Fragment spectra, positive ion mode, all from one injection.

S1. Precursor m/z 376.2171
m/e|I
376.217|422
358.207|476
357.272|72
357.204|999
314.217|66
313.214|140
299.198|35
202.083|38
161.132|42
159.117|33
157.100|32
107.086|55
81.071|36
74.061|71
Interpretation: Likely formula C20H32O5 ([M+Na]+, ion C20H32NaO5+). What was isolated is the M+1 isotope of that ion. It comes off at 4.3 min.

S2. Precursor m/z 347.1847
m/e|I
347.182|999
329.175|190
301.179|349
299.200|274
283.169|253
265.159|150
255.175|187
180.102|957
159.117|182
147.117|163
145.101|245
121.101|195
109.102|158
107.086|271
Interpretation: Neutral losses: H2O to 329.175, CH2O2 to 301.179, CH2O2 + H2O to 283.169. Fragments with one fitting formula: 159.117 C12H15+, 147.117 C11H15+, 145.101 C11H13+, 121.101 C9H13+, 109.102 C8H13+, 107.086 C8H11+. No confident formula. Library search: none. It comes off at 4.3 min.

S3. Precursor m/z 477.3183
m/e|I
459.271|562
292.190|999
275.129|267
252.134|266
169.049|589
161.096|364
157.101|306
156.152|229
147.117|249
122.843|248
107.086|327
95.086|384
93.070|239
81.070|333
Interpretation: Fragments with one fitting formula: 157.101 C12H13+, 147.117 C11H15+, 107.086 C8H11+, 95.086 C7H11+, 93.070 C7H9+, 81.070 C6H9+. No confident formula. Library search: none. It comes off at 4.4 min.

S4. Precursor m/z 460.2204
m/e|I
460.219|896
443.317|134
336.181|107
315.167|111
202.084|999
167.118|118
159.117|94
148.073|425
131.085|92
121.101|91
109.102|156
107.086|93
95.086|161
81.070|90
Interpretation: Fragments with one fitting formula: 167.118 C9H15N2O+, 159.117 C12H15+, 121.101 C9H13+, 109.102 C8H13+, 107.086 C8H11+, 95.086 C7H11+, 81.070 C6H9+. Tentative formulas, best first: C25H31N3NaO4+ (score 0.10, explains 91%). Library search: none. It comes off at 4.4 min.

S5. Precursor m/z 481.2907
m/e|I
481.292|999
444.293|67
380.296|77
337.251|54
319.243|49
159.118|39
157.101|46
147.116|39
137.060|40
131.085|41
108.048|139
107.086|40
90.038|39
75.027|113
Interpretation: Tentative composition C28H42NaO5+. Another ion of the same compound would help confirm this. It comes off at 4.4 min.

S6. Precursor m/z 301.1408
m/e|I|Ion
301.141|999|C16H22NaO4+ precursor
283.131|36|C16H20NaO3+ (H2O lost)
255.211|110|
199.148|28|C15H19+ (CH3NaO4 lost)
173.133|28|C13H17+ (C3H5NaO4 lost)
159.116|24|C12H15+ (C4H7NaO4 lost)
147.117|36|C11H15+ (C5H7NaO4 lost)
134.068|26|
133.101|38|C10H13+ (C6H9NaO4 lost)
133.065|32|C9H9O+ (C7H13NaO3 lost)
109.101|36|C8H13+ (C8H9NaO4 lost)
107.049|24|C7H7O+ (C9H15NaO3 lost)
105.070|23|C8H9+ (C8H13NaO4 lost)
95.086|26|C7H11+
Interpretation: Likely formula C16H22O4 ([M+Na]+, ion C16H22NaO4+). It comes off at 4.3 min.

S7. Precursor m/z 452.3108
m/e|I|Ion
452.312|999|C24H42N3O5+ precursor
406.306|215|C23H40N3O3+ (CH2O2 lost)
159.117|126|C12H15+
157.101|94|C12H13+
156.077|324|C6H10N3O2+
133.101|104|C10H13+
121.102|140|C9H13+
121.065|237|C8H9O+
110.072|537|C5H8N3+
109.101|140|C8H13+
107.086|101|C8H11+
95.086|101|C7H11+
83.086|107|C6H11+
81.070|112|C6H9+
Interpretation: Tentative composition C24H42N3O5+. It comes off at 4.2 min.

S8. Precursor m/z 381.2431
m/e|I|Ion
363.230|999|
267.207|468|
265.154|566|
253.194|447|C19H25+ (C6H8O3 lost)
204.175|560|
159.117|707|C12H15+
145.101|509|C11H13+
135.081|601|C9H11O+
131.086|488|C10H11+
109.102|471|C8H13+
107.086|720|C8H11+
95.086|464|C7H11+
93.070|442|C7H9+
81.070|495|C6H9+
Interpretation: Ion formula C25H33O3+; adduct and structure open. This scan alone may not settle the call. It comes off at 4.2 min.
Candidates, with the chance of each: CC(CCC(=O)O)C1CCC2C3C(=O)CC4(C)CC(=O)CCC4(C)C3CC(=O)C12C as [M+H-2H2O]+ (0.05); COC(=O)CCC(C)C1CCC2C3C(=O)CC4CC(=O)CCC4(C)C3CC(=O)C12C as [M+H-2H2O]+ (0.03); CC(=CC=CC(C)=C1C(=O)CC2C1(C)CCC1C(C)(C)C(=O)CCC12C)C(=O)O as [M+H-H2O]+ (0.03); COC(=O)CCC(C)C1CCC2C3CC(=O)C4CC(=O)CCC4(C)C3CC(=O)C12C as [M+H-2H2O]+ (in silico) (0.03); other (0.86)

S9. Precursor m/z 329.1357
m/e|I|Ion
329.136|999|C17H22NaO5+ precursor
285.185|23|
283.170|104|
255.174|39|
237.164|23|
209.079|33|C9H14NaO4+ (C8H8O lost)
199.151|23|
187.112|44|C13H15O+ (C4H7NaO4 lost)
161.060|59|C10H9O2+ (C7H13NaO3 lost)
157.101|23|C12H13+ (C5H9NaO5 lost)
121.101|35|C9H13+
109.102|28|C8H13+
107.086|32|C8H11+
81.070|27|C6H9+
Interpretation: Tentative composition C17H22NaO5+. It comes off at 4.3 min.

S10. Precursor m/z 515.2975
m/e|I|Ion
497.289|999|C28H42NaO6+ (H2O lost)
465.117|194|
458.694|174|
247.078|220|
242.165|171|C15H23NaO+•
180.101|248|
139.076|171|C8H11O2+
137.060|335|C8H9O2+
83.009|159|
76.949|181|
66.898|134|
Interpretation: Tentative composition C28H44NaO7+. It comes off at 4.4 min.

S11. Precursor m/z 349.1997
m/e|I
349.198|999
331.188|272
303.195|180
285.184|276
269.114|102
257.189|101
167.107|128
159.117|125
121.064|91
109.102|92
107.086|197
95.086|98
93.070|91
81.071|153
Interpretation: Neutral losses: CH2O2 to 303.195, CH2O2 + H2O to 285.184. Fragments with one fitting formula: 159.117 C12H15+, 121.064 C8H9O+, 109.102 C8H13+, 107.086 C8H11+, 95.086 C7H11+, 93.070 C7H9+, 81.071 C6H9+. No confident formula. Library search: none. It comes off at 4.2 min.

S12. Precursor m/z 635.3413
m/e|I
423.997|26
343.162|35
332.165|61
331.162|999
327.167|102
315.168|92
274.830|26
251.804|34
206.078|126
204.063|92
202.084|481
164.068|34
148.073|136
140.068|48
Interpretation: Tentative formulas, best first: C33H48N4NaO7+ (score 0.09, explains 84%). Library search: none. It comes off at 4.4 min.

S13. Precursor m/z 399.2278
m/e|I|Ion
293.186|331|C16H25N2O3+ (C7H6O lost)
275.176|122|C16H23N2O2+ (C7H8O2 lost)
274.143|110|
168.102|999|C9H14NO2+
150.091|140|C9H12NO+
126.091|50|C7H12NO+
121.101|42|C9H13+
108.081|143|C7H10N+
107.086|49|C8H11+
107.049|346|C7H7O+
95.086|56|C7H11+
93.070|48|C7H9+
83.086|45|C6H11+
81.070|44|C6H9+
Interpretation: Likely formula C23H30N2O4 ([M+H]+, ion C23H31N2O4+). It comes off at 4.3 min.

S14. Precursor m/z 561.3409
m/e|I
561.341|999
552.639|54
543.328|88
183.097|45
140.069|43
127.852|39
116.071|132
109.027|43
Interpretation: Tentative composition C30H50NaO8+. This scan alone may not settle the call. It comes off at 4.2 min.

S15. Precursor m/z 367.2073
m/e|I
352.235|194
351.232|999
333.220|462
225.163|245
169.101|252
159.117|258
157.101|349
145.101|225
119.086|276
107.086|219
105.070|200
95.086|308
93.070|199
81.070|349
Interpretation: Neutral losses: H2S to 333.220. Fragments with one fitting formula: 169.101 C13H13+, 159.117 C12H15+, 157.101 C12H13+, 145.101 C11H13+, 119.086 C9H11+, 107.086 C8H11+, 105.070 C8H9+, 95.086 C7H11+, 93.070 C7H9+, 81.070 C6H9+. No confident formula. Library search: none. It comes off at 4.4 min.

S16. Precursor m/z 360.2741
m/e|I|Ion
360.274|189|C19H38NO5+ precursor
343.226|42|
246.170|38|
228.159|27|
225.148|37|
187.133|166|C10H19O3+ (C9H19NO2 lost)
173.117|197|C9H17O3+ (C10H21NO2 lost)
160.133|132|C8H18NO2+
155.106|70|C9H15O2+
142.122|59|C8H16NO+
109.102|49|C8H13+
107.086|37|
99.081|38|
60.045|999|C2H6NO+
Interpretation: Likely formula C19H37NO5 ([M+H]+, ion C19H38NO5+). It comes off at 4.3 min.

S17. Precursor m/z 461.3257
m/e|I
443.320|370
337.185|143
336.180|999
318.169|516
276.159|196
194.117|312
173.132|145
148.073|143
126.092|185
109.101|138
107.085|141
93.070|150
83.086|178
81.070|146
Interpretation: Tentative composition C28H45O5+. It comes off at 4.4 min.

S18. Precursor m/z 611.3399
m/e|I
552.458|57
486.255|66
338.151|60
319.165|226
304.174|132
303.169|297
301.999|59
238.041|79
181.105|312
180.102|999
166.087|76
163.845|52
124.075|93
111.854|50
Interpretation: Fragments with one fitting formula: 166.087 C9H12NO2+, 124.075 C7H10NO+. No confident formula. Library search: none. It comes off at 4.1 min.

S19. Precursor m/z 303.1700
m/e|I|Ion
303.168|78|C17H23N2O3+ precursor
285.188|38|
257.190|45|
181.105|56|
180.102|999|C10H14NO2+ (C7H9NO lost)
147.117|28|
138.091|39|
124.076|233|C7H10NO+ (C10H13NO2 lost)
109.101|28|
107.086|25|
81.070|22|
Interpretation: Tentative composition C17H23N2O3+. It comes off at 4.2 min.

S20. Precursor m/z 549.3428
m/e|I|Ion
549.342|301|C32H45N4O4+ precursor
426.274|23|
425.266|120|
424.259|88|C25H34N3O3+ (C7H11NO lost)
301.187|106|
300.183|999|C18H24N2O2+•
299.175|434|C18H23N2O2+
285.160|21|
227.154|37|
Interpretation: Likely formula C32H44N4O4 ([M+H]+, ion C32H45N4O4+). Class: Tetrapyrroles and derivatives. This scan alone may not settle the call. It comes off at 4.3 min.

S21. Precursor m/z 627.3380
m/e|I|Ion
502.255|369|C26H36N3O7+ (C7H11NO lost)
484.246|88|C26H34N3O6+ (C7H13NO2 lost)
466.232|123|C23H34N2O8+•
390.681|59|
378.174|111|
377.171|999|C19H25N2O6+
359.160|169|C19H23N2O5+
182.992|66|
180.102|186|C10H14NO2+
126.092|93|C7H12NO+
83.086|71|C6H11+
Interpretation: Tentative composition C33H47N4O8+. It comes off at 4.3 min.

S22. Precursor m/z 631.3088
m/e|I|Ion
349.041|26|
330.149|58|
329.147|999|
328.133|69|C22H18NO2+
327.131|75|
325.151|214|
206.078|75|
205.070|83|
204.063|219|
203.087|42|
202.084|397|C10H13NNaO2+
180.102|50|C10H14NO2+
146.057|48|C7H9NNaO+
132.042|152|C6H7NNaO+
Interpretation: Tentative composition C33H44N4NaO7+. It comes off at 4.2 min.
Candidates for C33H44N4O7 [M+Na]+, with the chance of each: CCC1=C(C)C(Cc2[nH]c(Cc3[nH]c(CC4NC(=O)C(C)=C4CCO)c(C)c3CCC(=O)O)c(CCC(=O)O)c2C)NC1=O (0.25); other (0.75)

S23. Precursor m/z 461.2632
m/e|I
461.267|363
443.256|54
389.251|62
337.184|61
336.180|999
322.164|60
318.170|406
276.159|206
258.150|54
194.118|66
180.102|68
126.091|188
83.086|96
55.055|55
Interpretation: Fragments with one fitting formula: 126.091 C7H12NO+, 83.086 C6H11+. Tentative formulas, best first: C25H37N2O6+ (score 0.22, explains 81%). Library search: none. It comes off at 4.3 min.

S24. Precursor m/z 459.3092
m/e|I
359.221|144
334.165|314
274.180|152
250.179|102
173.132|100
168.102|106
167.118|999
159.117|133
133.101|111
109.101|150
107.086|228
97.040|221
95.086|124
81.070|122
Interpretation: Tentative composition C28H43O5+. This scan alone may not settle the call. It comes off at 4.5 min.

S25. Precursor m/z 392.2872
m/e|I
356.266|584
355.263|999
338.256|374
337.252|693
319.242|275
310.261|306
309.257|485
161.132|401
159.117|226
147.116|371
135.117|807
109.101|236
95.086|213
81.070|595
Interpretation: Likely 12-Ketolithocholic acid, CC(CCC(=O)O)C1CCC2C3CCC4CC(O)CCC4(C)C3CC(=O)C12C or a close isomer (C24H38O4, [M+H]+). Class: Steroids and steroid derivatives. What was isolated is the M+1 isotope of that ion. It comes off at 4.4 min.

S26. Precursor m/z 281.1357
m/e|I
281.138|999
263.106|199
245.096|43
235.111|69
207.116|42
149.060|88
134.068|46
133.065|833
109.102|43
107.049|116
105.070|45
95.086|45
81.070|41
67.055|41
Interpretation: Fragments with one fitting formula: 109.102 C8H13+, 105.070 C8H9+, 95.086 C7H11+. No confident formula. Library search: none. It comes off at 4.3 min.

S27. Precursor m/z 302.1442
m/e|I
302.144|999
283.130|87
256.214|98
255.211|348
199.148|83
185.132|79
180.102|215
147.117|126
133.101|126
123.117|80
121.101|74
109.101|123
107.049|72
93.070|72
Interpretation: Likely formula C16H22O4 ([M+Na]+, ion C16H22NaO4+). What was isolated is the M+1 isotope of that ion. It comes off at 4.3 min.

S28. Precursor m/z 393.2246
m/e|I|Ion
393.227|999|C20H34NaO6+ precursor
391.050|60|
375.215|185|C20H32NaO5+ (H2O lost)
370.050|65|
357.203|61|
263.001|192|
157.101|75|C12H13+
143.085|83|C11H11+
121.101|89|C9H13+
119.086|83|C9H11+
109.101|75|C8H13+
107.086|85|C8H11+
95.086|92|C7H11+
93.070|68|C7H9+
Interpretation: Tentative composition C20H34NaO6+. It comes off at 4.2 min.

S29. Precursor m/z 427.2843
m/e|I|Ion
329.247|251|C22H33O2+ (C5H6O2 lost)
275.164|999|C17H23O3+ (C10H16O lost)
257.153|407|C17H21O2+ (C10H18O2 lost)
239.143|272|C17H19O+ (C10H20O3 lost)
165.091|102|C10H13O2+
153.127|233|C10H17O+
149.060|527|C9H9O2+
119.086|102|C9H11+
109.101|137|C8H13+
107.086|166|C8H11+
105.071|106|C8H9+
99.081|174|C6H11O+
95.086|118|C7H11+
81.070|224|C6H9+
Interpretation: Tentative composition C27H39O4+. It comes off at 4.3 min.

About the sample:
Organism: Rattus norvegicus
Instrument: Q Exactive
Treatment: prebiotic diet (GOS and polydextrose)
Extract: methanol-water methanol-water (1:1)
Time: time point 2
Latitude and longitude as deposited: 42.06 N, 87.67 W
Method: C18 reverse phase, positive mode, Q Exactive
Strain: Sprague Dawley
Material: feces
Title: ONR Primary - Stool and Plasma
Keywords: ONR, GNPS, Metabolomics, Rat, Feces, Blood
